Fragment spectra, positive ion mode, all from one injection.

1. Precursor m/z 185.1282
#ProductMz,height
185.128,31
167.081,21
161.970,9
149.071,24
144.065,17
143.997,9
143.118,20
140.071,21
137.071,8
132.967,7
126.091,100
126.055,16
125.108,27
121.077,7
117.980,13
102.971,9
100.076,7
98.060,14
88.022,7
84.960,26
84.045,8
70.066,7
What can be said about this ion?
Ion C9H17N2O2+, likely [M+H]+ of C9H16N2O2; structure open. (p = 0.78) The spectrum may be mixed. It comes off at 6.4 min. Energy setting: 30.
Peak formulas, by exact mass: 70.066: C4H8N+; 84.045: C4H6NO+; 98.060: C5H8NO+ (C4H9NO lost); 100.076: C5H10NO+ (C4H7NO lost); 121.077: C7H9N2+ (C2H8O2 lost); 125.108: C7H13N2+ (C2H4O2 lost); 126.055: C6H8NO2+ (C3H9N lost); 126.091: C7H12NO+ (C2H5NO lost); 137.071: C7H9N2O+ (C2H8O lost); 140.071: C7H10NO2+ (C2H7N lost); 143.118: C7H15N2O+ (C2H2O lost); 185.128: C9H17N2O2+ (precursor)
Ranked candidates for C9H16N2O2 [M+H]+: N-[3-(2-oxopyrrolidin-1-yl)propyl]acetamide, CC(=O)NCCCN1CCCC1=O (0.38); other (0.62)

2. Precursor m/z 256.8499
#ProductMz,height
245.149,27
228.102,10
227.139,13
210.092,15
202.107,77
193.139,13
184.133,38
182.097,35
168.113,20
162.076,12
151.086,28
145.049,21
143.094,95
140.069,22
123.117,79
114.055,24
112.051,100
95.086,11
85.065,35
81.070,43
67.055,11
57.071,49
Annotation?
No confident formula. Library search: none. It comes off at 6.4 min. Energy setting: 30.

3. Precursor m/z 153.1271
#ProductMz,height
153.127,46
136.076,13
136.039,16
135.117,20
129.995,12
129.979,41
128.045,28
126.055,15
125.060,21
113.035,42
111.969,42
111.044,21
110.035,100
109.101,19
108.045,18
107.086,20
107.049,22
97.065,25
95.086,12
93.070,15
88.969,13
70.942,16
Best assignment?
Ion formula C10H17O+; adduct and structure open. The spectrum may be mixed. It comes off at 6.4 min. Energy setting: 30.

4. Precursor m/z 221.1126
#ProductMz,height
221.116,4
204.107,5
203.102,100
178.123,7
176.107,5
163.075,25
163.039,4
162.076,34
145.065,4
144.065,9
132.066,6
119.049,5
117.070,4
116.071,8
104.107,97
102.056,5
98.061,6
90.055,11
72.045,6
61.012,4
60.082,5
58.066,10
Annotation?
Ion C8H17N2O5+, likely [M+H]+ of C8H16N2O5; structure open. (p = 0.84). It comes off at 6.4 min. Energy setting: 30.
Peak formulas, by exact mass: 58.066: C3H8N+; 60.082: C3H10N+; 72.045: C3H6NO+; 90.055: C3H8NO2+; 98.061: C5H8NO+; 102.056: C4H8NO2+; 104.107: C5H14NO+; 116.071: C5H10NO2+; 132.066: C5H10NO3+ (C3H7NO2 lost); 144.065: C6H10NO3+ (C2H7NO2 lost); 162.076: C6H12NO4+ (C2H5NO lost); 203.102: C8H15N2O4+ (H2O lost)
Ranked candidates for C8H16N2O5 [M+H]+: 5-amino-2-(2,3-dihydroxypropylamino)-5-oxopentanoic acid, NC(=O)CCC(NCC(O)CO)C(=O)O (0.08); CC(NC(CCC(N)=O)C(=O)O)C(O)O (0.06); other (0.86)

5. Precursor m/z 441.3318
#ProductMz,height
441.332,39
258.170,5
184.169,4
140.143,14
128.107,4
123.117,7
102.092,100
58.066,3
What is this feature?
Ion C24H45N2O5+, likely [M+H]+ of C24H44N2O5; structure open. (p = 0.90). It comes off at 6.5 min. Energy setting: 30.
Peak formulas, by exact mass: 102.092: C5H12NO+; 123.117: C9H15+; 140.143: C9H18N+; 258.170: C13H24NO4+; 441.332: C24H45N2O5+ (precursor)
Ranked candidates for C24H44N2O5 [M+H]+: CC1(C)CC(OC(=O)CCC(=O)OC2CC(C)(C)N(CCO)C(C)(C)C2)CC(C)(C)N1 (in silico) (0.16); other (0.84)

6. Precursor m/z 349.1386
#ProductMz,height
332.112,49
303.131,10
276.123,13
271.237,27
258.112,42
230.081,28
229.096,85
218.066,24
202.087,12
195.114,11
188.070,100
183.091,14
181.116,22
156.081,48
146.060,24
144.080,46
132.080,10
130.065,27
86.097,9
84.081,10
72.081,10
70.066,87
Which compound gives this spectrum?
Ion C17H21N2O6+, likely [M+H]+ of C17H20N2O6; structure open. (p = 0.80). It comes off at 6.5 min. Energy setting: 30.
Peak formulas, by exact mass: 70.066: C4H8N+; 72.081: C4H10N+; 84.081: C5H10N+; 86.097: C5H12N+; 130.065: C9H8N+; 132.080: C9H10N+; 144.080: C10H10N+; 146.060: C9H8NO+; 156.081: C11H10N+; 183.091: C12H11N2+; 188.070: C11H10NO2+; 195.114: C10H15N2O2+; 202.087: C12H12NO2+; 218.066: C8H12NO6+; 230.081: C13H12NO3+; 276.123: C15H18NO4+ (C2H3NO2 lost)

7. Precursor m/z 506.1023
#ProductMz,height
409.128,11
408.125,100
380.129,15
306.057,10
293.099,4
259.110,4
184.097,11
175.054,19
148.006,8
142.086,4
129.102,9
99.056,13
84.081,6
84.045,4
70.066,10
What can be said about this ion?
Small ions: 129.102 C6H13N2O+, 99.056 C4H7N2O+, 84.081 C5H10N+, 70.066 C4H8N+. No confident formula. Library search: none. It comes off at 6.5 min. Energy setting: 30.

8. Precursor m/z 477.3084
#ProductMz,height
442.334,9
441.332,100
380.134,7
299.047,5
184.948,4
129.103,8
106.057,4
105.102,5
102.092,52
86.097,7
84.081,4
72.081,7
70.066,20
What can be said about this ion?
Precursor loses HCl to 441.332. Small ions: 129.103 C6H13N2O+, 102.092 C5H12NO+, 86.097 C5H12N+, 72.081 C4H10N+. Candidate ion formulas, none certain: C24H46ClN2O5+ 0.11. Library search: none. It comes off at 6.5 min. Energy setting: 30.

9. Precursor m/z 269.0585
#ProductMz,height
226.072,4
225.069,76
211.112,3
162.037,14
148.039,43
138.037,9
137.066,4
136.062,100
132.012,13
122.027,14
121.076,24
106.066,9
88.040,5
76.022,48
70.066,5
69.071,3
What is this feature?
Precursor loses CO2 to 225.069. Small ions: 148.039 C8H6NO2+, 121.076 C7H9N2+, 106.066 C7H8N+. No confident formula. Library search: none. It comes off at 6.6 min. Energy setting: 30.

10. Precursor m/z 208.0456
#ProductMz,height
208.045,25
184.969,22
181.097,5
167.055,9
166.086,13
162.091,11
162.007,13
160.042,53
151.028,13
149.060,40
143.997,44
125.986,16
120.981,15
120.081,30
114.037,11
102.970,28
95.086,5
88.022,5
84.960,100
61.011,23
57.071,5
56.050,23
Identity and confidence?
Tentative composition C7H14NO2S2+. This spectrum alone may not be enough to confirm it. Much of the strong signal is not assigned to this ion. The spectrum may be mixed. It comes off at 6.6 min. Energy setting: 30.

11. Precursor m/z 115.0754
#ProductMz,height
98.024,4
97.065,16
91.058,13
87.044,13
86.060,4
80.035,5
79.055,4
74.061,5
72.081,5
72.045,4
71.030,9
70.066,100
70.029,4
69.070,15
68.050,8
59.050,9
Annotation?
Small ions: 97.065 C6H9O+, 87.044 C4H7O2+, 70.066 C4H8N+, 69.070 C5H9+, 68.050 C4H6N+. No confident formula. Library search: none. The spectrum may be mixed. It comes off at 6.6 min. Energy setting: 30.

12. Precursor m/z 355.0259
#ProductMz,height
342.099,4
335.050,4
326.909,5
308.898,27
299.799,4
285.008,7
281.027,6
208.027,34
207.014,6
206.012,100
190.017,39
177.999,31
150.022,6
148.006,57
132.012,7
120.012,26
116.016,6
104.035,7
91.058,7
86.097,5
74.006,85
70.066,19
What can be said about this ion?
Small ions: 86.097 C5H12N+, 70.066 C4H8N+. No confident formula. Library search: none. It comes off at 6.7 min. Energy setting: 30.

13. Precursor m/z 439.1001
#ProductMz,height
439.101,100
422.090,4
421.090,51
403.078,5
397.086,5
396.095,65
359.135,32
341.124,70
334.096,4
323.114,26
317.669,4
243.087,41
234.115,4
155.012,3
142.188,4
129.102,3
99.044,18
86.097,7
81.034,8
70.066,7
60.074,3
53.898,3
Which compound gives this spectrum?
Ion C17H20N4O8P+, likely [M+H]+ of C17H19N4O8P; structure open. Likely class: Pteridines and derivatives. (p = 0.90). It comes off at 6.7 min. Energy setting: 30.
Peak formulas, by exact mass: 70.066: C4H8N+; 81.034: C5H5O+; 86.097: C5H12N+; 99.044: C5H7O2+; 129.102: C6H13N2O+; 334.096: C15H17N3O4P+; 359.135: C17H19N4O5+ (HPO3 lost); 396.095: C16H19N3O7P+ (HNCO lost); 439.101: C17H20N4O8P+ (precursor)
Ranked candidates: Cc1cc2nc3c(O)nc(=O)nc-3n(CC(O)C(O)C3COP(=O)(O)O3)c2cc1C as [M+H]+ (0.17); flavin mononucleotide, Cc1cc2nc3c(O)nc(=O)nc-3n(CC(O)C(O)C(O)COP(=O)(O)O)c2cc1C as [M+H-H2O]+ (0.04); other (0.79)

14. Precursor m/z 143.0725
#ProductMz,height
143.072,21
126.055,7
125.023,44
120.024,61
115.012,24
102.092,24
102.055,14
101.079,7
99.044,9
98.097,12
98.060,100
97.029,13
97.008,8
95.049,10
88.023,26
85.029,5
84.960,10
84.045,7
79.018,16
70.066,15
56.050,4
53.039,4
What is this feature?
Small ions: 99.044 C5H7O2+, 97.029 C5H5O2+, 95.049 C6H7O+, 85.029 C4H5O2+. No confident formula. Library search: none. The spectrum may be mixed. It comes off at 6.7 min. Energy setting: 30.

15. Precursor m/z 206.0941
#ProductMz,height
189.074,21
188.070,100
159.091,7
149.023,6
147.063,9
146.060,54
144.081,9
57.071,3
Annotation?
Small ions: 159.091 C10H11N2+, 149.023 C8H5O3+, 146.060 C9H8NO+, 144.081 C10H10N+. No confident formula. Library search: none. The spectrum may be mixed. It comes off at 6.8 min. Energy setting: 30.

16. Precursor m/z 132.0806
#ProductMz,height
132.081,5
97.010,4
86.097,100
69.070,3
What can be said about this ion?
Ion formula C9H10N+; adduct and structure open. May be an in-source fragment. Much of the strong signal is not assigned to this ion. The spectrum may be mixed. It comes off at 6.8 min. Energy setting: 30.

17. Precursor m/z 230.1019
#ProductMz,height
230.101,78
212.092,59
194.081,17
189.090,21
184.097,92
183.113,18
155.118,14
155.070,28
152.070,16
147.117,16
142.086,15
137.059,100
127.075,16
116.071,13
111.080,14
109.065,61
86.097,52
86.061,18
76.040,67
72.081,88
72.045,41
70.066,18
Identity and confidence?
Precursor loses H2O to 212.092, 2 H2O to 194.081, CH2O2 to 184.097, C2H5NO2 to 155.070. Small ions: 155.070 C8H11O3+, 142.086 C7H12NO2+, 127.075 C7H11O2+, 116.071 C5H10NO2+, 111.080 C7H11O+, 109.065 C7H9O+, 86.097 C5H12N+, 86.061 C4H8NO+, 76.040 C2H6NO2+, 72.081 C4H10N+, 72.045 C3H6NO+. No confident formula. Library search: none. It comes off at 6.9 min. Energy setting: 30.

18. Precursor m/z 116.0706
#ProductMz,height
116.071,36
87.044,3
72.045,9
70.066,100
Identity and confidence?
[M+H]+ of C5H9NO2, probably Proline, O=C(O)C1CCCN1. Likely class: Carboxylic acids and derivatives. (p = 0.81). It comes off at 6.9 min. Energy setting: 30.
Peak formulas, by exact mass: 70.066: C4H8N+ pyrrolinium (proline/pyrrolidine immonium); 72.045: C3H6NO+ (C2H4O lost); 116.071: C5H10NO2+ (precursor)
Ranked candidates for C5H9NO2 [M+H]+: Proline, O=C(O)C1CCCN1 (0.81); other (0.19)

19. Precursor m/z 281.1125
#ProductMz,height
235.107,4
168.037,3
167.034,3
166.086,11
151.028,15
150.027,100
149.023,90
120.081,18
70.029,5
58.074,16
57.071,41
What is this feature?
Ion C13H17N2O5+, likely [M+H]+ of C13H16N2O5; structure open. A better scan would help confirm this. (p = 0.92). It comes off at 7.0 min. Energy setting: 30.
Peak formulas, by exact mass: 57.071: C4H9+; 70.029: C3H4NO+; 120.081: C8H10N+; 149.023: C8H5O3+; 166.086: C9H12NO2+; 235.107: C12H15N2O3+ (CH2O2 lost)
Ranked candidates for C13H16N2O5 [M+H]+: beta-aspartyl-phenylalanine, NC(CC(=O)NC(Cc1ccccc1)C(=O)O)C(=O)O (0.23); Asp-Phe, NC(CC(=O)O)C(=O)NC(Cc1ccccc1)C(=O)O (0.14); other (0.63)

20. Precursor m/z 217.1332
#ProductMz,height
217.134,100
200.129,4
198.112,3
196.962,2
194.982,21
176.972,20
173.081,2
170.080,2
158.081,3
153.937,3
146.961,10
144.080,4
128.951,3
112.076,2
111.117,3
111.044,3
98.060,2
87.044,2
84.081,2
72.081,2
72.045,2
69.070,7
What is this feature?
Small ions: 112.076 C6H10NO+, 111.117 C8H15+, 98.060 C5H8NO+, 84.081 C5H10N+, 72.045 C3H6NO+, 69.070 C5H9+. No confident formula. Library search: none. It comes off at 7.1 min. Energy setting: 30.

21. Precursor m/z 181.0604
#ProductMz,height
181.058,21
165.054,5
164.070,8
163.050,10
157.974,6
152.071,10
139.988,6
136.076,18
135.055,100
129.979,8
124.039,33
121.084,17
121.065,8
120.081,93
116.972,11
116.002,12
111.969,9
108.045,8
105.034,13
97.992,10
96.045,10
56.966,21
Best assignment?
Ion C8H9N2O3+, likely [M+H]+ of C8H8N2O3; structure open. It comes off at 7.2 min. Energy setting: 30.

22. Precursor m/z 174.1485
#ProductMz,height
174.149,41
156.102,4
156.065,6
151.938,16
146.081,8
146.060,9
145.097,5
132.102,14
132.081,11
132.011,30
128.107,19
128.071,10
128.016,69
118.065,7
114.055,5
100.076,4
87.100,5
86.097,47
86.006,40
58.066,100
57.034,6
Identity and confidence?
Ion C9H20NO2+, likely [M+H]+ of C9H19NO2; structure open. (p = 0.82) The spectrum may be mixed. It comes off at 7.5 min. Energy setting: 30.
Peak formulas, by exact mass: 57.034: C3H5O+; 58.066: C3H8N+; 86.097: C5H12N+ (C4H8O2 lost); 100.076: C5H10NO+ (C4H10O lost); 128.107: C7H14NO+ (C2H6O lost); 132.102: C6H14NO2+ (C3H6 lost); 174.149: C9H20NO2+ (precursor)

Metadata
Organism: Mus musculus
Mass spectrometer: Thermo Q Exactive Orbitrap
Material: kidney
Method: positive mode
Strain: C57BL/6
Treatment: unilateral ischemia-reperfusion (UIR)
Time: day 21 after surgery
Sample metadata: surgery: UIR
Project: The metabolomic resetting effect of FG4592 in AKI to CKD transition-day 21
